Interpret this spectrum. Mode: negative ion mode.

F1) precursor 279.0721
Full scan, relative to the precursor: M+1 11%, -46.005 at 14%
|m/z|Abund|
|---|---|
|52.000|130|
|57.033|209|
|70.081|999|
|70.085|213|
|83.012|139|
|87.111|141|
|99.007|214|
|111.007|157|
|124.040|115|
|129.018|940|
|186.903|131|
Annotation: Ion formula probably C10H15O9-. A better scan would help confirm this. Some main peaks are unassigned, so the spectrum may be mixed. Retention time: 227 s. Energy setting: 21.5.

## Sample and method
Organism: Solanum lycopersicum
Instrument: Thermo Q Exactive Plus Orbitrap
Preparation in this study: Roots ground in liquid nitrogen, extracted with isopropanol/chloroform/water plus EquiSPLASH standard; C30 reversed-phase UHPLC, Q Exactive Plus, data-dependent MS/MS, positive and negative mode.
Strain: Moneymaker
Extract: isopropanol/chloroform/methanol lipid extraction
Method: C30 reversed phase, negative mode
Material: roots
Treatment: hypoxia (48 h waterlogging)
Study: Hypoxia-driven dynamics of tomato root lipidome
